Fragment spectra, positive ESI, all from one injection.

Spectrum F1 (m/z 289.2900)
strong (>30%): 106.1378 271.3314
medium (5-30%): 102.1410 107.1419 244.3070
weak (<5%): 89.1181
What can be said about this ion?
Ion formula probably C17H38NO2+. What was isolated is the M+1 isotope of that ion. Retention 11.2 min.

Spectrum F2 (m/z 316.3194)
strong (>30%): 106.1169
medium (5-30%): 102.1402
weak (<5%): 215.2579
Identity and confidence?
Ion formula probably C19H42NO2+. This scan alone may not settle the call. Some main peaks are unassigned, so the spectrum may be mixed. Retention 11.3 min.

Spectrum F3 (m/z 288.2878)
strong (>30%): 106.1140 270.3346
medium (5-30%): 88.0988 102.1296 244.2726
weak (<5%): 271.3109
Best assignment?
Ion formula probably C17H38NO2+. This scan alone may not settle the call. Some main peaks are unassigned, so the spectrum may be mixed. Retention 11.2 min.

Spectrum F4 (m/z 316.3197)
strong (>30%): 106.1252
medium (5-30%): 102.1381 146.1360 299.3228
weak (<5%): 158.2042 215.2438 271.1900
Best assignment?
Ion formula probably C19H42NO2+. This scan alone may not settle the call. Some main peaks are unassigned, so the spectrum may be mixed. Retention 11.4 min.

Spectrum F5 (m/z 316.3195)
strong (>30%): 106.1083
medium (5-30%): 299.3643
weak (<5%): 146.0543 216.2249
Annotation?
Ion formula probably C19H42NO2+. This scan alone may not settle the call. Some main peaks are unassigned, so the spectrum may be mixed. Retention 11.3 min.

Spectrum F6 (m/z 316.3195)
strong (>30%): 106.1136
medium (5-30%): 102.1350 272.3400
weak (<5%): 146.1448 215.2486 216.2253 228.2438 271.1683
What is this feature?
Ion formula probably C19H42NO2+. This scan alone may not settle the call. Some main peaks are unassigned, so the spectrum may be mixed. Retention 11.4 min.

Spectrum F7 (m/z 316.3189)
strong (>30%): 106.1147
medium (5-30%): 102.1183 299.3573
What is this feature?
Ion formula probably C19H42NO2+. This scan alone may not settle the call. Some main peaks are unassigned, so the spectrum may be mixed. Retention 11.2 min.

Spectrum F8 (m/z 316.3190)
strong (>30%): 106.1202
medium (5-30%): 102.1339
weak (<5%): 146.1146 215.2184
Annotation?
Ion formula probably C19H42NO2+. This scan alone may not settle the call. Some main peaks are unassigned, so the spectrum may be mixed. Retention 11.3 min.

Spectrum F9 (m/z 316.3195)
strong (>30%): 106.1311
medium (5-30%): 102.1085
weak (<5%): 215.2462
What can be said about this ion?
Ion formula probably C19H42NO2+. This scan alone may not settle the call. Some main peaks are unassigned, so the spectrum may be mixed. Retention 11.3 min.

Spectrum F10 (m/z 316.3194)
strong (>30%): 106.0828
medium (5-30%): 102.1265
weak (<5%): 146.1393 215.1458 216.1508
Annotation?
Ion formula probably C19H42NO2+. This scan alone may not settle the call. Some main peaks are unassigned, so the spectrum may be mixed. Retention 11.3 min.

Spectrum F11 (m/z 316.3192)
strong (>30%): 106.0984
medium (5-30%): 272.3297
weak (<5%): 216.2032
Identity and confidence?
Ion formula probably C19H42NO2+. This scan alone may not settle the call. Some main peaks are unassigned, so the spectrum may be mixed. Retention 11.3 min.

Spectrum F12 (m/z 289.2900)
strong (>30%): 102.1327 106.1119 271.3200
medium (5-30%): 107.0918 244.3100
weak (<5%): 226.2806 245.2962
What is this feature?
Ion formula probably C17H38NO2+. What was isolated is the M+1 isotope of that ion. Retention 11.2 min.

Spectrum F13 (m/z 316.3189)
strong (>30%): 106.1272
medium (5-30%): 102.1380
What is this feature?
Ion formula probably C19H42NO2+. This scan alone may not settle the call. Some main peaks are unassigned, so the spectrum may be mixed. Retention 11.2 min.

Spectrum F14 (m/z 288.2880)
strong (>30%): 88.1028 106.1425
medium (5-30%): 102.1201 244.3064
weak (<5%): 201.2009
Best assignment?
Ion formula probably C17H38NO2+. Some main peaks are unassigned, so the spectrum may be mixed. Retention 11.2 min.

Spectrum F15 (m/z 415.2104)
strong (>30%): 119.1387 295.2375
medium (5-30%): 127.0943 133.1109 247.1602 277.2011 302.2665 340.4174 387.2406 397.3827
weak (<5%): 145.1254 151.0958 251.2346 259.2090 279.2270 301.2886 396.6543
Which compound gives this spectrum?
Ion formula probably C24H31O6+. This scan alone may not settle the call. Some main peaks are unassigned, so the spectrum may be mixed. Retention 11.4 min.

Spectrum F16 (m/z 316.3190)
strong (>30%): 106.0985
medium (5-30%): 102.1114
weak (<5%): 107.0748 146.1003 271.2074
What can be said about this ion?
Ion formula probably C19H42NO2+. This scan alone may not settle the call. Some main peaks are unassigned, so the spectrum may be mixed. Retention 11.2 min.

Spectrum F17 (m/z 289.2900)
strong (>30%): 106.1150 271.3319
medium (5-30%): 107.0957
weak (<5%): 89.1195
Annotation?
Ion formula probably C17H38NO2+. What was isolated is the M+1 isotope of that ion. Retention 11.2 min.

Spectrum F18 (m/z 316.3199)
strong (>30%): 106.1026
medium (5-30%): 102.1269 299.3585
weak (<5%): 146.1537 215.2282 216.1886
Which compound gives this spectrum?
Ion formula probably C19H42NO2+. This scan alone may not settle the call. Some main peaks are unassigned, so the spectrum may be mixed. Retention 11.3 min.

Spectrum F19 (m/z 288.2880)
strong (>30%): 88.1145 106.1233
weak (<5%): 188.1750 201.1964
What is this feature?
Ion formula probably C17H38NO2+. This scan alone may not settle the call. Some main peaks are unassigned, so the spectrum may be mixed. Retention 11.3 min.

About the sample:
Species: Homo sapiens
MS platform: LTQ Orbitrap Velos (Thermo Scientific)
Preparation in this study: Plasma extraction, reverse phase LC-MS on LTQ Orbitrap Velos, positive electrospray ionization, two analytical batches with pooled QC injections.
This injection: material: maternal plasma
Study: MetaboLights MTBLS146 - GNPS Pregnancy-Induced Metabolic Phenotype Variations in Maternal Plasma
